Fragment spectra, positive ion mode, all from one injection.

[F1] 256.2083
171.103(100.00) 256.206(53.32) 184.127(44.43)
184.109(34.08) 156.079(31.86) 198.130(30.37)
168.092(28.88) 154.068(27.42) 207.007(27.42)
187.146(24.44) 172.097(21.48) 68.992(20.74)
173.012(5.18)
Tentative composition C18H26N+. A better scan would help confirm this. Retention time: 5.6 min.

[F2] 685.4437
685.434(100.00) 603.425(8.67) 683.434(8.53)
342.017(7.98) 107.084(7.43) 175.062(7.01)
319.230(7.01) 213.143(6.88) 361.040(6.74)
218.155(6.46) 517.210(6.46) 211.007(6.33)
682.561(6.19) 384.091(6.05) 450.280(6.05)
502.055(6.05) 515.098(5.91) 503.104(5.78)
Tentative composition C42H63NaO4P+. This ion alone may not settle the call. Retention time: 7.8 min.

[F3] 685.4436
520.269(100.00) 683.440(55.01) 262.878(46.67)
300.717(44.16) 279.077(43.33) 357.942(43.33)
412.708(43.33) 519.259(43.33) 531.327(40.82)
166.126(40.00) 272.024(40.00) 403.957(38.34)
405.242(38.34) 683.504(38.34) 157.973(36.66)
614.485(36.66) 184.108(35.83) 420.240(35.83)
Tentative composition C42H63NaO4P+. This ion alone may not settle the call. Retention time: 7.5 min.

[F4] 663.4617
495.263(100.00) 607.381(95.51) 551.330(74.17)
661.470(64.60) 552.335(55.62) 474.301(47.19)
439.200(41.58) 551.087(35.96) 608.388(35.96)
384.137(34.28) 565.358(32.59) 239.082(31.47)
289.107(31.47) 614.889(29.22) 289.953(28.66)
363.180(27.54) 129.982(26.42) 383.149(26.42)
Tentative composition C42H64O4P+. A better scan would help confirm this. Much of the strong signal is not assigned to this ion. Retention time: 8.5 min.

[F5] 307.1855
307.181(100.00) [precursor] 168.081(70.07) [C12H10N+] 220.113(48.02) [C16H14N+]
183.091(33.76) [C12H11N2+] 194.095(33.76) [C14H12N+] 204.081(33.28) [C15H10N+]
206.096(31.86) [C15H12N+] 156.084(28.20) 235.097(27.88)
222.127(27.56) [C16H16N+] 167.072(27.42) 218.094(25.51) [C16H12N+]
196.082(25.37) 195.101(24.40) 264.142(23.93)
236.142(23.61) [C17H18N+] 250.123(23.13) [C17H16NO+] 221.121(22.19)
Likely formula C20H23N2O ([M]+, ion C20H23N2O+). Likely class: Strychnos alkaloids. (p = 0.80). Retention time: 3.1 min.
Chance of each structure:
C-fluorocurarine, CC=C1C[N+]2(C)CCC34C(=Nc5ccccc53)C(C=O)C1CC42 as [M]+ 0.49
CC=C1CN2CCC34C(=C(CC=O)C1CC23)Nc1ccccc14 as [M+H]+ 0.10
CC=C1CCN2CCC34C(=C(C=O)C1CC23)Nc1ccccc14 as [M+H]+ 0.03
none of these 0.38

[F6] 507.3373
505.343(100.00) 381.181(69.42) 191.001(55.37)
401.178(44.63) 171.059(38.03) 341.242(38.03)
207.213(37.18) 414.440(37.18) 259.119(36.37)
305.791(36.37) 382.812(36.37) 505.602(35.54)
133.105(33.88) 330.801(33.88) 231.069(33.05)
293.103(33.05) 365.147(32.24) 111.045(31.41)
Tentative composition C29H47O7+. A better scan would help confirm this. Retention time: 6.2 min.

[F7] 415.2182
119.086(100.00) [C9H11+] 120.088(13.24) 91.053(12.54) [C7H7+]
135.079(12.54) [C9H11O+] 118.076(8.97) 104.065(8.26)
103.065(7.84) 91.089(7.55) 220.969(7.55)
97.859(7.26) 105.072(7.26) 111.045(7.12) [C6H7O2+]
107.087(6.98) 256.257(6.98) 88.906(6.27)
110.131(6.27) 117.074(6.27) 117.998(6.12)
Tentative composition C24H32ClN2O2+. A better scan would help confirm this. (p = 0.77). Retention time: 5.2 min.

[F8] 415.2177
119.087(100.00) [C9H11+] 250.116(27.37) 297.883(23.58)
120.091(22.17) 210.134(21.70) 135.082(21.23) [C9H11O+]
104.067(20.75) 332.156(20.75) 133.066(19.81) [C9H9O+]
289.026(19.81) 302.957(19.81) 133.093(19.34)
357.103(19.34) 141.071(18.87) [C11H9+] 246.113(18.87)
157.017(18.40) [C6H6ClN2O+] 355.221(18.40) 105.069(17.46) [C8H9+]
Tentative composition C24H32ClN2O2+. A better scan would help confirm this. (p = 0.75). Retention time: 5.4 min.

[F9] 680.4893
495.265(100.00) [C30H40O4P+] 551.330(83.74) [C34H48O4P+] 439.203(66.70) [C26H32O4P+]
383.144(49.34) 496.268(43.70) 607.389(42.36) [C38H56O4P+]
327.076(26.05) 552.332(23.57) 440.209(20.24)
663.451(18.65) [C42H64O4P+] 608.393(17.46) 497.274(14.12)
553.336(9.25) 664.463(9.25) 384.142(6.46)
609.391(5.97) 147.117(5.02) [C11H15+] 251.047(5.02)
[M+NH4]+ of C42H63O4P, probably Tris(2,4-di-tert-butylphenyl)phosphate, CC(C)(C)c1ccc(OP(=O)(Oc2ccc(C(C)(C)C)cc2C(C)(C)C)Oc2ccc(C(C)(C)C)cc2C(C)(C)C)c(C(C)(C)C)c1. Likely class: Organic phosphoric acids and derivatives. (p = 0.84). Retention time: 8.9 min.
Chance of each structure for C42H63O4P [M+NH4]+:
Tris(2,4-di-tert-butylphenyl)phosphate, CC(C)(C)c1ccc(OP(=O)(Oc2ccc(C(C)(C)C)cc2C(C)(C)C)Oc2ccc(C(C)(C)C)cc2C(C)(C)C)c(C(C)(C)C)c1 0.84
none of these 0.16

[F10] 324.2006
167.085(100.00) [C13H11+] 165.070(33.06) [C13H9+] 112.114(32.30)
152.064(27.34) 166.077(26.12) 168.089(15.47)
151.061(8.91) 201.931(7.30) 324.197(6.56) [precursor]
110.091(6.43) 155.882(6.43) 154.068(6.31)
262.098(6.31) 68.028(6.19) 89.074(5.94)
234.803(5.94) 128.108(5.82) [C7H14NO+] 196.018(5.69)
Tentative composition C21H26NO2+. (p = 0.80). Retention time: 4.1 min.

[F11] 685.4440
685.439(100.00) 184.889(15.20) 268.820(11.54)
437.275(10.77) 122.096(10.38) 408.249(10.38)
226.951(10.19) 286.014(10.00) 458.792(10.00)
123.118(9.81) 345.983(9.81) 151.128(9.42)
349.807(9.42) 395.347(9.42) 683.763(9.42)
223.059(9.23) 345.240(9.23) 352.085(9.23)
Tentative composition C42H63NaO4P+. This ion alone may not settle the call. Retention time: 7.8 min.

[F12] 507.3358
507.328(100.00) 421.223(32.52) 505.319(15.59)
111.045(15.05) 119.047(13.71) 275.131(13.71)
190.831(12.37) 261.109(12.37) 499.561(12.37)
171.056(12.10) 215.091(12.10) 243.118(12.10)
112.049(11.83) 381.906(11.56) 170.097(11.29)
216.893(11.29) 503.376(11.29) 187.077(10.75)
Tentative composition C29H47O7+. A better scan would help confirm this. Retention time: 6.2 min.

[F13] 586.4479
474.312(100.00) [C28H45NO3P+] 418.249(86.23) [C24H37NO3P+] 362.191(58.74) [C20H29NO3P+]
306.128(45.80) 475.313(34.62) 530.378(26.37) [C32H53NO3P+]
251.059(19.90) 532.388(18.60) [C32H55NO3P+] 307.125(17.80)
419.250(17.80) 230.091(15.37) [C10H17NO3P+] 363.196(14.72)
226.100(13.92) 324.203(12.46) 147.121(11.33)
250.065(10.68) 170.038(10.03) 342.211(8.58)
Likely formula C36H60NO3P ([M+H]+, ion C36H61NO3P+). Likely class: Benzene and substituted derivatives. (p = 0.78). Retention time: 8.5 min.
Chance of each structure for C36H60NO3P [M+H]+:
CCCCN(CCCC)P(=O)(Oc1ccc(C(C)(C)C)cc1C(C)(C)C)Oc1ccc(C(C)(C)C)cc1C(C)(C)C (in silico) 0.11
CC(C)(C)c1cc(C(C)(C)C)c(OP(N)(=O)Oc2c(C(C)(C)C)cc(C(C)(C)C)cc2C(C)(C)C)c(C(C)(C)C)c1 (in silico) 0.03
none of these 0.86

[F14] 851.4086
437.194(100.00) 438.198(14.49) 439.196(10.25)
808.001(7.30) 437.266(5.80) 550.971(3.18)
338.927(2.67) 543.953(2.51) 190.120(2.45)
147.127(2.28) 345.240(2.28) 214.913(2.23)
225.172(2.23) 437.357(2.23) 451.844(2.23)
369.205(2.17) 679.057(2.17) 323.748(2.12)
Tentative composition C48H60NaO12+. A better scan would help confirm this. (p = 0.76). Retention time: 5.2 min.
Chance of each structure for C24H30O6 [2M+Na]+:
Eplerenone, COC(=O)C1CC2=CC(=O)CCC2(C)C23OC2CC2(C)C(CCC24CCC(=O)O4)C13 0.30
none of these 0.70

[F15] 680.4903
551.324(100.00) [C34H48O4P+] 495.266(96.00) [C30H40O4P+] 439.204(72.22) [C26H32O4P+]
607.389(71.48) [C38H56O4P+] 496.267(51.51) 383.144(39.77)
440.210(33.37) 552.331(28.34) 608.393(25.51)
663.451(20.56) [C42H64O4P+] 327.078(18.58) 384.145(11.97)
497.271(11.81) 677.448(8.90) 664.450(8.82) [C41H63NO4P+]
609.384(7.87) 251.048(7.79) 328.085(6.93)
[M+NH4]+ of C42H63O4P, probably Tris(2,4-di-tert-butylphenyl)phosphate, CC(C)(C)c1ccc(OP(=O)(Oc2ccc(C(C)(C)C)cc2C(C)(C)C)Oc2ccc(C(C)(C)C)cc2C(C)(C)C)c(C(C)(C)C)c1. Likely class: Organic phosphoric acids and derivatives. (p = 0.83). Retention time: 8.9 min.
Chance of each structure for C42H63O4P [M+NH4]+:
Tris(2,4-di-tert-butylphenyl)phosphate, CC(C)(C)c1ccc(OP(=O)(Oc2ccc(C(C)(C)C)cc2C(C)(C)C)Oc2ccc(C(C)(C)C)cc2C(C)(C)C)c(C(C)(C)C)c1 0.83
none of these 0.17

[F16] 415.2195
119.085(100.00) [C9H11+] 133.066(58.79) [C9H9O+] 120.092(22.40)
105.073(18.80) 107.088(18.40) 91.055(17.60) [C7H7+]
234.068(16.80) [C13H13ClNO+] 310.882(16.39) 121.090(16.00)
135.081(16.00) [C9H11O+] 151.076(16.00) [C9H11O2+] 228.129(16.00)
266.085(15.20) 230.879(14.40) 396.254(14.40)
135.888(14.00) 217.057(14.00) 395.216(14.00)
Tentative composition C24H32ClN2O2+. A better scan would help confirm this. (p = 0.63). Retention time: 5.4 min.

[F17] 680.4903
439.205(100.00) [C26H32O4P+] 495.267(99.66) [C30H40O4P+] 551.329(43.53) [C34H48O4P+]
383.142(36.50) [C22H24O4P+] 496.271(29.44) 607.391(25.29) [C38H56O4P+]
440.208(25.07) 552.334(14.93) 608.393(11.90)
384.145(10.80) 327.079(10.48) 663.451(6.51) [C42H64O4P+]
441.209(5.28) 497.271(4.34) 553.335(4.25)
307.110(3.88) 664.457(3.07) 328.082(3.05)
[M+NH4]+ of C42H63O4P, probably Tris(2,4-di-tert-butylphenyl)phosphate, CC(C)(C)c1ccc(OP(=O)(Oc2ccc(C(C)(C)C)cc2C(C)(C)C)Oc2ccc(C(C)(C)C)cc2C(C)(C)C)c(C(C)(C)C)c1. Likely class: Organic phosphoric acids and derivatives. (p = 0.85). Retention time: 9.1 min.
Chance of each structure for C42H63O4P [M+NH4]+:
Tris(2,4-di-tert-butylphenyl)phosphate, CC(C)(C)c1ccc(OP(=O)(Oc2ccc(C(C)(C)C)cc2C(C)(C)C)Oc2ccc(C(C)(C)C)cc2C(C)(C)C)c(C(C)(C)C)c1 0.85
none of these 0.15

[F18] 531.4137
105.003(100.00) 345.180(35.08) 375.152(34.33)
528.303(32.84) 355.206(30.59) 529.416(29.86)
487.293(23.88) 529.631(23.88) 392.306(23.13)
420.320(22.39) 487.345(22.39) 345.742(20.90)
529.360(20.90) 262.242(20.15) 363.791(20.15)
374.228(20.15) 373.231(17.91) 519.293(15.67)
Tentative composition C30H59O5S+. A better scan would help confirm this. Much of the strong signal is not assigned to this ion. Retention time: 9.0 min.

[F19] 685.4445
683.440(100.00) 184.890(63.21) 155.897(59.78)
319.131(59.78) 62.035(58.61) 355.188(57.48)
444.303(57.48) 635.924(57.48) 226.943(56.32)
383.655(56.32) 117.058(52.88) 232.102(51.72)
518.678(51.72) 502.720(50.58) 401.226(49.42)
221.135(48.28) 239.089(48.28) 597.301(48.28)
Tentative composition C42H63NaO4P+. This ion alone may not settle the call. Retention time: 7.2 min.

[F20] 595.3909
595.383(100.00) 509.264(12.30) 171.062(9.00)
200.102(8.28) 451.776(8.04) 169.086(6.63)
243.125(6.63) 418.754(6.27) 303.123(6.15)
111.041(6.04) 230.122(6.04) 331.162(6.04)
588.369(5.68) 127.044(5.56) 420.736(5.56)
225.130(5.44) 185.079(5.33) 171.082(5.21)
Tentative composition C33H55O9+. A better scan would help confirm this. Retention time: 6.2 min.

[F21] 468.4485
311.295(100.00) [C20H39O2+] 368.353(71.09) [C23H46NO2+] 102.092(34.45) [C5H12NO+]
312.299(16.46) 369.356(15.09) 328.325(13.37)
468.442(9.36) [precursor] 128.106(8.27) [C7H14NO+] 412.382(6.27)
294.301(6.09) 184.169(5.55) [C11H22NO+] 370.357(5.55)
394.361(5.00) 282.021(4.82) 369.118(4.82)
309.894(4.54) 93.069(4.46) [C7H9+] 97.098(4.46)
[M+H]+ of C29H57NO3; a weak lead is CCCCCCCCCCCCCCCCCC(=O)OCCN1C(C)(C)CC(O)CC1(C)C or something close to it. (p = 0.65). Retention time: 6.4 min.
Chance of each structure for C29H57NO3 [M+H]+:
CCCCCCCCCCCCCCCCCC(=O)OCCN1C(C)(C)CC(O)CC1(C)C 0.65
none of these 0.35

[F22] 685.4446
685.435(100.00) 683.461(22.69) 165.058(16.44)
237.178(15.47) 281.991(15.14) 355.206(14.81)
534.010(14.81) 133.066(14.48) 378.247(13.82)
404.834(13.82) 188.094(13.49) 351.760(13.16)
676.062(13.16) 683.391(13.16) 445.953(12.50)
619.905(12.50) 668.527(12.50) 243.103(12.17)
Tentative composition C42H63NaO4P+. This ion alone may not settle the call. Retention time: 6.6 min.

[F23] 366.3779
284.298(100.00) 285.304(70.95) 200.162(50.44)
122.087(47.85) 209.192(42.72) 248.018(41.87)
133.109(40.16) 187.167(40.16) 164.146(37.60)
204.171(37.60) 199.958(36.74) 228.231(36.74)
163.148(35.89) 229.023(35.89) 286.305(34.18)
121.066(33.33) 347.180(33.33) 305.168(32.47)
Tentative composition C24H48NO+. A better scan would help confirm this. Much of the strong signal is not assigned to this ion. Retention time: 8.6 min.

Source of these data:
Acquired on: maXis
Sample metadata: dose: 10 µM; run type: standard; extract: methanol
Data set: NIH Pharmacologically Active Library
Accession: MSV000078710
